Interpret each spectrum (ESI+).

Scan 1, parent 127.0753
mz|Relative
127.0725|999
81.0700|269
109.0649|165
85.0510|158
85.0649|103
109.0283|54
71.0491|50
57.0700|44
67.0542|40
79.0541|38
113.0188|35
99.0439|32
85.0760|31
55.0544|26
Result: Losses from the precursor: H2O to 109.0649, C2H2O to 85.0649, CH2O2 to 81.0700, C2H4O2 to 67.0542. Fragments with one fitting formula: 109.0649 C7H9O+, 85.0760 C4H9N2+, 85.0649 C5H9O+, 81.0700 C6H9+, 79.0541 C6H7+, 71.0491 C4H7O+, 67.0542 C5H7+, 57.0700 C4H9+, 55.0544 C4H7+. Retention time: 8.6 min.

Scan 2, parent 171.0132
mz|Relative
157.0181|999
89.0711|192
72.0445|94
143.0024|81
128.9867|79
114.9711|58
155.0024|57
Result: Unassigned. Retention time: 1.5 min.

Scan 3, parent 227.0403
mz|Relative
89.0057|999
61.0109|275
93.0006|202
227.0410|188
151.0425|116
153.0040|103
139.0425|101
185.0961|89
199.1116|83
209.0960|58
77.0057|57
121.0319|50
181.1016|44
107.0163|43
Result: Best ion formula, uncertain: C7H15O4S2+. Retention time: 14.8 min.
Fragment ions: 61.0109 C2H5S+ | 77.0057 C2H5OS+ | 89.0057 C3H5OS+ | 93.0006 C2H5O2S+ | 107.0163 C3H7O2S+ | 121.0319 C4H9O2S+ | 139.0425 C4H11O3S+ | 151.0425 C5H11O3S+ | 153.0040 C4H9O2S2+ | 227.0410 C7H15O4S2+ precursor

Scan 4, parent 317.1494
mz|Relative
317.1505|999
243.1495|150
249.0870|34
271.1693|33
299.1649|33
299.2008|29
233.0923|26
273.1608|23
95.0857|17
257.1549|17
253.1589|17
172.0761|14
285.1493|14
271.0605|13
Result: Best ion formula, uncertain: C17H21N2O4+. Retention time: 16.4 min.
Fragment ions: 95.0857 C7H11+ | 172.0761 C11H10NO+ | 233.0923 C12H13N2O3+ | 243.1495 C15H19N2O+ | 249.0870 C12H13N2O4+ | 273.1608 C16H21N2O2+ | 317.1505 C17H21N2O4+ precursor

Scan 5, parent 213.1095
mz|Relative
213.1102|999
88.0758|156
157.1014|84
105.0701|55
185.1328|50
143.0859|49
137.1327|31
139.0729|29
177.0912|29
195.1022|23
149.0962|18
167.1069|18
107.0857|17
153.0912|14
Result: Fragments with one fitting formula: 88.0758 C4H10NO+. Retention time: 10.9 min.

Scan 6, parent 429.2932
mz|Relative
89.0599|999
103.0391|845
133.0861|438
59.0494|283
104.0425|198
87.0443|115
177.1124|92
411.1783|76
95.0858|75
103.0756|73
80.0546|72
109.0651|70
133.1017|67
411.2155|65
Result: Fragments with one fitting formula: 133.1017 C10H13+, 133.0861 C6H13O3+, 109.0651 C7H9O+, 103.0756 C5H11O2+, 103.0391 C4H7O3+, 95.0858 C7H11+, 89.0599 C4H9O2+, 87.0443 C4H7O2+, 59.0494 C3H7O+. Retention time: 15.6 min.

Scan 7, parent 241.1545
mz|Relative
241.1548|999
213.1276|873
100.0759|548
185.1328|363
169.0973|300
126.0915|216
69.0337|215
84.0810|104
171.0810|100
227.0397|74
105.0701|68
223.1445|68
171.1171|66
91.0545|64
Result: Best ion formula, uncertain: C12H21N2O3+. Retention time: 3.8 min.
Fragment ions: 69.0337 C4H5O+ | 84.0810 C5H10N+ | 91.0545 C7H7+ | 100.0759 C5H10NO+ | 105.0701 C8H9+ | 126.0915 C7H12NO+ | 169.0973 C8H13N2O2+ | 223.1445 C12H19N2O2+ | 241.1548 C12H21N2O3+ precursor

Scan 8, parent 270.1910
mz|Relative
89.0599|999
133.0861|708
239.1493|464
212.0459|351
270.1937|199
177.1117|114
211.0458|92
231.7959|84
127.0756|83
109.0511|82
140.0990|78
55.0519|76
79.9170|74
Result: [M+NH4]+ of C11H24O6; best candidate, uncertain: 2,5,8,11,14-Pentaoxahexadecan-16-ol, COCCOCCOCCOCCOCCO. Retention time: 9.7 min.
Fragment ions: 89.0599 C4H9O2+ | 127.0756 C7H11O2+ | 133.0861 C6H13O3+ | 177.1117 C8H17O4+ | 239.1493 C10H23O6+ | 270.1937 C11H28NO6+ precursor
Candidates for C11H24O6 [M+NH4]+, with the chance of each: 2,5,8,11,14-Pentaoxahexadecan-16-ol, COCCOCCOCCOCCOCCO 58% | not listed 42%

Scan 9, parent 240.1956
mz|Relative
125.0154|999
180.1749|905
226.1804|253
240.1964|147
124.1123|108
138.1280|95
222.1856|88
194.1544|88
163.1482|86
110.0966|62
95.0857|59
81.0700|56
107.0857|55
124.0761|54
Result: The ion is C14H26NO2+. Retention time: 17.0 min.
Fragment ions: 81.0700 C6H9+ | 95.0857 C7H11+ | 107.0857 C8H11+ | 110.0966 C7H12N+ | 124.0761 C7H10NO+ | 124.1123 C8H14N+ | 138.1280 C9H16N+ | 163.1482 C12H19+ | 180.1749 C12H22N+ | 194.1544 C12H20NO+ | 222.1856 C14H24NO+ | 226.1804 C13H24NO2+ | 240.1964 C14H26NO2+ precursor

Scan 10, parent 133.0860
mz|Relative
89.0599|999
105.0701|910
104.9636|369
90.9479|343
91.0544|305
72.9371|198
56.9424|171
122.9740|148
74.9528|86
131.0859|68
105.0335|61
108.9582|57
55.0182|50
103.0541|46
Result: Fragments with one fitting formula: 89.0599 C4H9O2+. Retention time: 7.6 min.

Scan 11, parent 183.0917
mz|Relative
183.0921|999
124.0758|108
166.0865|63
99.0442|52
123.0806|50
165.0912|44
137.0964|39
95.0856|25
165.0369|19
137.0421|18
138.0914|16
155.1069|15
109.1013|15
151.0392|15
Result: Fragments with one fitting formula: 109.1013 C8H13+, 95.0856 C7H11+. Retention time: 11.0 min.

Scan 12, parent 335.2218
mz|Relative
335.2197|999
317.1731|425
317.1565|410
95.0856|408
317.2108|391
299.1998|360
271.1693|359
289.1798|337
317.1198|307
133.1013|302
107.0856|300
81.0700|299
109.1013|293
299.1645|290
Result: The ion is C20H31O4+. Retention time: 17.1 min.
Fragment ions: 81.0700 C6H9+ | 95.0856 C7H11+ | 107.0856 C8H11+ | 109.1013 C8H13+ | 133.1013 C10H13+ | 271.1693 C18H23O2+ | 289.1798 C18H25O3+ | 299.1998 C20H27O2+ | 317.2108 C20H29O3+ | 335.2197 C20H31O4+ precursor

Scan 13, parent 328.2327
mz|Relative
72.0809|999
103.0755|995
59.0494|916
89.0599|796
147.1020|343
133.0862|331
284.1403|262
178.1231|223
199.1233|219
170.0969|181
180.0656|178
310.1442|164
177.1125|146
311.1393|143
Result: Best ion formula, uncertain: C14H34NO7+. Retention time: 12.8 min.
Fragment ions: 59.0494 C3H7O+ | 89.0599 C4H9O2+ | 103.0755 C5H11O2+ | 133.0862 C6H13O3+ | 147.1020 C7H15O3+ | 177.1125 C8H17O4+ | 178.1231 C11H16NO+

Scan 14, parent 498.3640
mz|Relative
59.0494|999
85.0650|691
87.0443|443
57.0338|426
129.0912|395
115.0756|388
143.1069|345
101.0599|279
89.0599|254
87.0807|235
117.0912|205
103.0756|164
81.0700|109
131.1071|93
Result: Likely formula C24H48O9 ([M+NH4]+, ion C24H52NO9+). Retention time: 17.3 min.
Fragment ions: 57.0338 C3H5O+ | 59.0494 C3H7O+ | 81.0700 C6H9+ | 85.0650 C5H9O+ | 87.0443 C4H7O2+ | 87.0807 C5H11O+ | 89.0599 C4H9O2+ | 101.0599 C5H9O2+ | 103.0756 C5H11O2+ | 115.0756 C6H11O2+ | 117.0912 C6H13O2+ | 129.0912 C7H13O2+ | 131.1071 C7H15O2+ | 143.1069 C8H15O2+

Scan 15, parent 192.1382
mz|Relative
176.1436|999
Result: Best ion formula, uncertain: C12H18NO+. Retention time: 9.2 min.

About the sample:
Instrument: Q Exactive HF
Preparation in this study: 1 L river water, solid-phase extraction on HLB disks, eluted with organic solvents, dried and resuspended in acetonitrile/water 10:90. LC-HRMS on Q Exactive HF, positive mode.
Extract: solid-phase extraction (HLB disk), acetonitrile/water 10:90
Material: river surface water
Method: LC-HRMS Q Exactive HF, positive mode
Setting: river, Luxembourg monitoring
Title: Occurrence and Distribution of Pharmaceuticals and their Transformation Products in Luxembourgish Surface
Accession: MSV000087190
